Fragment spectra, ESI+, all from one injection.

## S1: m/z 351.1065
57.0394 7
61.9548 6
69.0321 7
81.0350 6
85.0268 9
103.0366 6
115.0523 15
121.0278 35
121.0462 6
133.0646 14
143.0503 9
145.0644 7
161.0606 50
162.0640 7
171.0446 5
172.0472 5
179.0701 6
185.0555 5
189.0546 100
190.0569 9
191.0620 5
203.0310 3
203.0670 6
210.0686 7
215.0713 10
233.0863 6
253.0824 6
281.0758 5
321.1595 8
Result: Tentative composition C17H19O8+. A better scan would help confirm this. Observed at 7.5 min.
Assigned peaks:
- 69.0321 = C4H5O+
- 121.0278 = C7H5O2+
- 133.0646 = C9H9O+
- 145.0644 = C10H9O+
- 171.0446 = C11H7O2+
- 179.0701 = C10H11O3+
- 189.0546 = C11H9O3+
- 215.0713 = C13H11O3+

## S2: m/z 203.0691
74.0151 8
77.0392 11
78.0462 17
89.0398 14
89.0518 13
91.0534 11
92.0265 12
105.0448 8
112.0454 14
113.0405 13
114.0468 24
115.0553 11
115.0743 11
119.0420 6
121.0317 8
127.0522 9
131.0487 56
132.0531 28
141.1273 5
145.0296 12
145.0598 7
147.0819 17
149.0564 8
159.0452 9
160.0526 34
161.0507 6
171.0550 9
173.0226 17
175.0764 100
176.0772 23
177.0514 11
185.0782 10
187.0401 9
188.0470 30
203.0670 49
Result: Ion formula C12H11O3+; adduct and structure open. A better scan would help confirm this. Observed at 7.5 min.

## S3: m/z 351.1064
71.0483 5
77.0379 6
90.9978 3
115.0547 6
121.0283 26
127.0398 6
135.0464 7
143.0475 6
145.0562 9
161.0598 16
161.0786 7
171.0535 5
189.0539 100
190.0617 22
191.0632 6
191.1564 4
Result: C17H19O8+; most likely C17H18O8 as [M+H]+. No structure assigned. Observed at 7.5 min.
Assigned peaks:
- 71.0483 = C4H7O+
- 77.0379 = C6H5+
- 115.0547 = C9H7+
- 121.0283 = C7H5O2+
- 127.0398 = C6H7O3+
- 143.0475 = C10H7O+
- 161.0598 = C10H9O2+
- 189.0539 = C11H9O3+
- 190.0617 = C11H10O3+•

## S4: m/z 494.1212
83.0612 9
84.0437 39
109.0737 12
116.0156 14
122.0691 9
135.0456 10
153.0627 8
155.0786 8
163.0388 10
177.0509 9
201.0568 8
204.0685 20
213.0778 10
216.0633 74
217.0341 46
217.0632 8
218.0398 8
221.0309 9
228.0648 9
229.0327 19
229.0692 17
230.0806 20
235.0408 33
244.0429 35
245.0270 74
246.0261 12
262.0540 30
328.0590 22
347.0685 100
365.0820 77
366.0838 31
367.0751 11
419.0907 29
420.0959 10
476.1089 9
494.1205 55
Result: Tentative composition C21H24N3O9S+. Observed at 7.5 min.
Possible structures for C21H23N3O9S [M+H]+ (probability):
- CC1=C(SCC(NC(=O)CCC(N)C(=O)O)C(=O)NCC(=O)O)C(=O)c2c(O)cccc2C1=O: 0.12
- other: 0.88
Assigned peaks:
- 83.0612 = C4H7N2+
- 84.0437 = C4H6NO+
- 116.0156 = C4H6NOS+
- 163.0388 = C9H7O3+
- 177.0509 = C5H9N2O5+
- 201.0568 = C9H13O3S+
- 204.0685 = C8H14NO3S+
- 213.0778 = C7H17O5S+
- 217.0341 = C8H9O7+
- 235.0408 = C12H11O3S+
- 246.0261 = C5H12NO8S+
- 347.0685 = C16H15N2O5S+
- 419.0907 = C19H19N2O7S+
- 476.1089 = C21H22N3O8S+
- 494.1205 = C21H24N3O9S+ (precursor)

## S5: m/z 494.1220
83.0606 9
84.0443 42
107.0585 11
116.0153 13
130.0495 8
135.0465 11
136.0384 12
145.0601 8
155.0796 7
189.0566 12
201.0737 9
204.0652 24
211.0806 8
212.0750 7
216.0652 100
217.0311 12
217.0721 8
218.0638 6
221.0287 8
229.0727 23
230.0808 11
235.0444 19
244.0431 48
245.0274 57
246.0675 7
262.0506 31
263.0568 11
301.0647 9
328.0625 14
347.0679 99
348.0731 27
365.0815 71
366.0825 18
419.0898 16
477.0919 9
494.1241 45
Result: C21H24N3O9S+; most likely C21H23N3O9S as [M+H]+. No structure assigned. Class: Carboxylic acids and derivatives. Observed at 7.5 min.
Possible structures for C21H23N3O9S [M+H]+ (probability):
- CC1=C(SCC(NC(=O)CCC(N)C(=O)O)C(=O)NCC(=O)O)C(=O)c2c(O)cccc2C1=O: 0.50
- other: 0.50
Assigned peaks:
- 83.0606 = C4H7N2+
- 84.0443 = C4H6NO+
- 116.0153 = C4H6NOS+
- 130.0495 = C5H8NO3+
- 135.0465 = C5H11O2S+
- 136.0384 = C7H6NO2+
- 145.0601 = C5H9N2O3+
- 189.0566 = C8H13O3S+
- 204.0652 = C11H10NO3+
- 211.0806 = C7H15O7+
- 221.0287 = C7H9O8+
- 229.0727 = C7H17O6S+
- 235.0444 = C8H11O8+
- 246.0675 = C12H12N3OS+
- 328.0625 = C17H14NO4S+
- 419.0898 = C19H19N2O7S+
- 477.0919 = C21H21N2O9S+
- 494.1241 = C21H24N3O9S+ (precursor)

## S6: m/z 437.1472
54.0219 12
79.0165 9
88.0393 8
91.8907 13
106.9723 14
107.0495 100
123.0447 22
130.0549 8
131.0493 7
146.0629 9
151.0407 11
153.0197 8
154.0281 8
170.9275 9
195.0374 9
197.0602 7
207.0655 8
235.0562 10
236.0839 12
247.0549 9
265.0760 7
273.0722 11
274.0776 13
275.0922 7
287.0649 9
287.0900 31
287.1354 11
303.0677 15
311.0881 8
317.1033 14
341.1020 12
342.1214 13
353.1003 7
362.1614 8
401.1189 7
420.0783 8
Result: By mass alone: 123.0447 C7H7O2+, 107.0495 C7H7O+, 88.0393 C3H6NO2+. Candidate ion formulas, none certain: C19H25N4O6S+ 0.14. Observed at 7.5 min.

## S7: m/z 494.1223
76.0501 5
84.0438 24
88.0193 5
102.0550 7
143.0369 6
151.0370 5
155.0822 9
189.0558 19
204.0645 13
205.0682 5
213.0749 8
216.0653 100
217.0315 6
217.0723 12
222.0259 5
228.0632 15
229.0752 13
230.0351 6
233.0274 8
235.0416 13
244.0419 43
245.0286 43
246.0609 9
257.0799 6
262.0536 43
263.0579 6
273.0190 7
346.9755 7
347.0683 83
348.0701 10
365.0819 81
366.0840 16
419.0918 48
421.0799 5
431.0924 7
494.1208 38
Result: C21H24N3O9S+; most likely C21H23N3O9S as [M+H]+. No structure assigned. Class: Carboxylic acids and derivatives. Observed at 7.5 min.
Possible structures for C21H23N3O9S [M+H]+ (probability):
- CC1=C(SCC(NC(=O)CCC(N)C(=O)O)C(=O)NCC(=O)O)C(=O)c2c(O)cccc2C1=O: 0.50
- other: 0.50
Assigned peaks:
- 84.0438 = C4H6NO+
- 102.0550 = C4H8NO2+
- 155.0822 = C7H11N2O2+
- 204.0645 = C11H10NO3+
- 213.0749 = C10H13O5+
- 217.0315 = C12H9O2S+
- 217.0723 = C12H11NO3+•
- 235.0416 = C12H11O3S+
- 245.0286 = C9H9O8+
- 246.0609 = C9H12NO7+
- 347.0683 = C16H15N2O5S+
- 419.0918 = C19H19N2O7S+
- 431.0924 = C20H19N2O7S+
- 494.1208 = C21H24N3O9S+ (precursor)

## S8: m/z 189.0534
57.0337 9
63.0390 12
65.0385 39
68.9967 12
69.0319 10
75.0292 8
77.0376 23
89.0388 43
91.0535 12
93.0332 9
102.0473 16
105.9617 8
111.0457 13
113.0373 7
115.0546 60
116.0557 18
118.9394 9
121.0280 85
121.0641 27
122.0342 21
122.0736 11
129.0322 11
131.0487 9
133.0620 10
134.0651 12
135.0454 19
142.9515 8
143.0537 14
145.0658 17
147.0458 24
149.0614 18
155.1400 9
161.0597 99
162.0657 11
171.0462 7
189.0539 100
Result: [M+H]+ of C11H8O3; a weak lead is Plumbagin, CC1=CC(=O)c2c(O)cccc2C1=O or something close to it. Observed at 7.5 min.
Possible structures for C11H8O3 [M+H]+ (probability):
- Plumbagin, CC1=CC(=O)c2c(O)cccc2C1=O: 0.31
- Isoplumbagin, CC1=CC(=O)c2cccc(O)c2C1=O: 0.07
- other: 0.62
Assigned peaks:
- 57.0337 = C3H5O+
- 65.0385 = C5H5+
- 68.9967 = C3HO2+
- 77.0376 = C6H5+
- 89.0388 = C7H5+
- 91.0535 = C7H7+
- 93.0332 = C6H5O+
- 102.0473 = C8H6+•
- 113.0373 = C9H5+
- 115.0546 = C9H7+
- 121.0280 = C7H5O2+
- 129.0322 = C9H5O+
- 131.0487 = C9H7O+
- 161.0597 = C10H9O2+
- 189.0539 = C11H9O3+ (precursor)

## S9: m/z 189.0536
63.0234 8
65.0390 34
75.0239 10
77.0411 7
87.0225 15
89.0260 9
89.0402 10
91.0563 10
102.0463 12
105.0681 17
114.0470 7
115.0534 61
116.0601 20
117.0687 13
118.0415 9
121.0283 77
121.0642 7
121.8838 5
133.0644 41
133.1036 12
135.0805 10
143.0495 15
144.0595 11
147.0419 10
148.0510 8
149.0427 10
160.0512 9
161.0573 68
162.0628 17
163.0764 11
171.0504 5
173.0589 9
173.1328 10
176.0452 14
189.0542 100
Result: [M+H]+ of C11H8O3; a weak lead is Plumbagin, CC1=CC(=O)c2c(O)cccc2C1=O or something close to it. Observed at 7.5 min.
Possible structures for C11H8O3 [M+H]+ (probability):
- Plumbagin, CC1=CC(=O)c2c(O)cccc2C1=O: 0.32
- Isoplumbagin, CC1=CC(=O)c2cccc(O)c2C1=O: 0.07
- other: 0.61
Assigned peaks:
- 63.0234 = C5H3+
- 65.0390 = C5H5+
- 102.0463 = C8H6+•
- 115.0534 = C9H7+
- 117.0687 = C9H9+
- 118.0415 = C8H6O+•
- 121.0283 = C7H5O2+
- 133.0644 = C9H9O+
- 143.0495 = C10H7O+
- 148.0510 = C9H8O2+•
- 160.0512 = C10H8O2+•
- 176.0452 = C10H8O3+•
- 189.0542 = C11H9O3+ (precursor)

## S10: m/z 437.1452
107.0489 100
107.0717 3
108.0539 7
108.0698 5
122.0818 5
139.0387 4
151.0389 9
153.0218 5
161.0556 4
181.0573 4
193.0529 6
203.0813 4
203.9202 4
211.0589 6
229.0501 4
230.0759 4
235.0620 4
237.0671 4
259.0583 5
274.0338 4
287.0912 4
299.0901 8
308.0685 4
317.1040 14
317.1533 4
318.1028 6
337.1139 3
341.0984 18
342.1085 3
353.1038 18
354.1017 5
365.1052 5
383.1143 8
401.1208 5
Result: Likely Nothofagin, O=C(CCc1ccc(O)cc1)c1c(O)cc(O)c(C2OC(CO)C(O)C(O)C2O)c1O or a close isomer (C21H24O10, [M+H]+). A better scan would help confirm this. Observed at 7.5 min.
Possible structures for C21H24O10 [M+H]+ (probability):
- Phloridzin, O=C(CCc1ccc(O)cc1)c1c(O)cc(O)cc1OC1OC(CO)C(O)C(O)C1O: 0.09
- Nothofagin, O=C(CCc1ccc(O)cc1)c1c(O)cc(O)c(C2OC(CO)C(O)C(O)C2O)c1O: 0.09
- O=C(CCc1ccc(O)cc1)c1c(O)cc(O)cc1OC1OC(O)C(O)C(CO)C1O: 0.06
- O=C(CCc1ccc(OC2OC(CO)C(O)C(O)C2O)cc1)c1c(O)cc(O)cc1O: 0.03
- other: 0.73
Assigned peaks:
- 107.0489 = C7H7O+
- 151.0389 = C8H7O3+
- 211.0589 = C10H11O5+
- 259.0583 = C14H11O5+
- 299.0901 = C17H15O5+
- 341.0984 = C19H17O6+
- 383.1143 = C21H19O7+
- 401.1208 = C21H21O8+

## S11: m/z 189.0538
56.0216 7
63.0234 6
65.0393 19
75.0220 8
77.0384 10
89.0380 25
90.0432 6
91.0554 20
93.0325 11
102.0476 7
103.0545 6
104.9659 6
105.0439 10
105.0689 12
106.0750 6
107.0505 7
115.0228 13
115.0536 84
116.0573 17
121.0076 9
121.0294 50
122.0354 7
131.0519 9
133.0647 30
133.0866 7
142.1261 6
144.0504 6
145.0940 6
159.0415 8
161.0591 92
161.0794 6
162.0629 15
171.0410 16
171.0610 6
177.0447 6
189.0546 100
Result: Likely Plumbagin, CC1=CC(=O)c2c(O)cccc2C1=O or a close isomer (C11H8O3, [M+H]+). Class: Naphthalenes. Observed at 7.5 min.
Possible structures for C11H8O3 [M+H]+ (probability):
- Plumbagin, CC1=CC(=O)c2c(O)cccc2C1=O: 0.28
- Isoplumbagin, CC1=CC(=O)c2cccc(O)c2C1=O: 0.07
- other: 0.65
Assigned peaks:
- 63.0234 = C5H3+
- 65.0393 = C5H5+
- 77.0384 = C6H5+
- 89.0380 = C7H5+
- 93.0325 = C6H5O+
- 103.0545 = C8H7+
- 105.0689 = C8H9+
- 115.0536 = C9H7+
- 133.0647 = C9H9O+
- 161.0591 = C10H9O2+
- 189.0546 = C11H9O3+ (precursor)

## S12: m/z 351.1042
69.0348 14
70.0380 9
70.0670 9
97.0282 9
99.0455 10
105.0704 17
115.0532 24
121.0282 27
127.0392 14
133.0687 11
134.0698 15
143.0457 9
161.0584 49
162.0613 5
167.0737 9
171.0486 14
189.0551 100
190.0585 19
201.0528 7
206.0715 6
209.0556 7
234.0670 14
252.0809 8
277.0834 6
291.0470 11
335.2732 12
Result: C17H19O8+; most likely C17H18O8 as [M+H]+. No structure assigned. Observed at 7.6 min.
Assigned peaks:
- 97.0282 = C5H5O2+
- 105.0704 = C8H9+
- 115.0532 = C9H7+
- 121.0282 = C7H5O2+
- 127.0392 = C6H7O3+
- 161.0584 = C10H9O2+
- 171.0486 = C4H11O7+
- 189.0551 = C11H9O3+
- 201.0528 = C12H9O3+
- 234.0670 = C16H10O2+•
- 291.0470 = C14H11O7+

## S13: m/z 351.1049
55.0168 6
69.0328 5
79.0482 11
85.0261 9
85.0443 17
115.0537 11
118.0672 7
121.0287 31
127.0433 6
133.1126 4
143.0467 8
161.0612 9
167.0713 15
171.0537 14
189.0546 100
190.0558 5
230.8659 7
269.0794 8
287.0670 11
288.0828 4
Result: C17H19O8+; most likely C17H18O8 as [M+H]+. No structure assigned. A better scan would help confirm this. Observed at 7.6 min.
Assigned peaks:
- 55.0168 = C3H3O+
- 69.0328 = C4H5O+
- 115.0537 = C9H7+
- 121.0287 = C7H5O2+
- 189.0546 = C11H9O3+
- 269.0794 = C16H13O4+

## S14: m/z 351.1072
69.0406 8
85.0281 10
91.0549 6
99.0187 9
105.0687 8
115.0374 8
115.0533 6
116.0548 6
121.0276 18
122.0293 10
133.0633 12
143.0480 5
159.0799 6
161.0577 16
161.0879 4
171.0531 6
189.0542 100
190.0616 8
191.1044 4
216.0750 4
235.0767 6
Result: C17H19O8+; most likely C17H18O8 as [M+H]+. No structure assigned. Observed at 7.6 min.
Assigned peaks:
- 85.0281 = C4H5O2+
- 91.0549 = C7H7+
- 105.0687 = C8H9+
- 115.0533 = C9H7+
- 121.0276 = C7H5O2+
- 133.0633 = C9H9O+
- 143.0480 = C10H7O+
- 159.0799 = C11H11O+
- 189.0542 = C11H9O3+

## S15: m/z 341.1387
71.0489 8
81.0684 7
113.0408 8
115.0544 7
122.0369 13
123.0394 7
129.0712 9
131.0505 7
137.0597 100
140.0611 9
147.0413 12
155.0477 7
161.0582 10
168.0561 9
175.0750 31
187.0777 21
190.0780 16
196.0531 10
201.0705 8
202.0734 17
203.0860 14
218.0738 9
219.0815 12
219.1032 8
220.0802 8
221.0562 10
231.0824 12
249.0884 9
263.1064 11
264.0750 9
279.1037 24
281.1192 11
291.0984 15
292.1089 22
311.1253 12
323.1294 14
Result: C20H21O5+; most likely C20H20O5 as [M+H]+. No structure assigned. Observed at 7.6 min.
Assigned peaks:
- 71.0489 = C4H7O+
- 81.0684 = C6H9+
- 115.0544 = C9H7+
- 122.0369 = C7H6O2+•
- 137.0597 = C8H9O2+
- 155.0477 = C11H7O+
- 161.0582 = C10H9O2+
- 175.0750 = C11H11O2+
- 190.0780 = C15H10+•
- 203.0860 = C16H11+
- 219.0815 = C16H11O+
- 249.0884 = C17H13O2+
- 263.1064 = C18H15O2+
- 292.1089 = C19H16O3+•
- 311.1253 = C19H19O4+
- 323.1294 = C20H19O4+

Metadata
Organism: Nepenthes x ventrata
Acquired on: Bruker Daltonics maXis series
Study design: Leaf blades and pitcher tissue of the carnivorous hybrid Nepenthes x ventrata were compared by untargeted LC-MS metabolomics. Pitchers were either fed Drosophila melanogaster for 72 h or left unfed, and polar and non-polar extracts were analysed.
Preparation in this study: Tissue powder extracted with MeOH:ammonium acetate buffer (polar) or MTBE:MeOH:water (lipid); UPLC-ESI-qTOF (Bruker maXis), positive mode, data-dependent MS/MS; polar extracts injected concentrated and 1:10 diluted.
Method: concentrated injection, positive mode
Material: leaf blade
Treatment: untreated (no prey)
Extract: polar (methanol buffer)
Time: 72 h
Title: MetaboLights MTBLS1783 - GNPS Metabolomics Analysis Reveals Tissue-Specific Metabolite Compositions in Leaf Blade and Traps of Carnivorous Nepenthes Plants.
